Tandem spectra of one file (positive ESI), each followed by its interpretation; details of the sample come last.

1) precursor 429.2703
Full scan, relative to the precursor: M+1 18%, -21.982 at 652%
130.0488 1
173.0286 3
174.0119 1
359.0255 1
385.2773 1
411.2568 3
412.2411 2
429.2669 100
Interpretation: Losses from the precursor: NH3 to 412.2411, H2O to 411.2568, CO2 to 385.2773. Fragments with one fitting formula: 130.0488 C5H8NO3+. No formula scored well. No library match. RT 3.1 min. Energy setting: 27.

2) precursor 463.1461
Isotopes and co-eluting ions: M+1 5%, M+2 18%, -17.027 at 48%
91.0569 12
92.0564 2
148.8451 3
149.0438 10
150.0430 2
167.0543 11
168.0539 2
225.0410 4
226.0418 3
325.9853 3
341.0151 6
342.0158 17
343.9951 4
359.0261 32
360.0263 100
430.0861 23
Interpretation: Reads as siloxane background ion. This scan alone may not settle the call. Estimated probability 0.93. RT 3.2 min. Energy setting: 27.

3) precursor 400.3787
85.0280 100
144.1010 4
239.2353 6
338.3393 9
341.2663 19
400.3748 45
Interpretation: Ion formula probably C24H50NO3+. This scan alone may not settle the call. Estimated probability 0.90. The spectrum may be mixed. RT 3.2 min. Energy setting: 27.
Peaks: m/z 85.0280 C4H5O2+; m/z 239.2353 C16H31O+; m/z 338.3393 C22H44NO+ (C2H6O2 lost); m/z 400.3748 C24H50NO3+ precursor

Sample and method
Organism: Helicoverpa armigera
MS platform: Thermo Fusion Tribrid Orbitrap
Medium: artificial diet
Time: late response (48 h)
Treatment: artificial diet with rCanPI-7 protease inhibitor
Method: positive mode
Material: whole larvae
Run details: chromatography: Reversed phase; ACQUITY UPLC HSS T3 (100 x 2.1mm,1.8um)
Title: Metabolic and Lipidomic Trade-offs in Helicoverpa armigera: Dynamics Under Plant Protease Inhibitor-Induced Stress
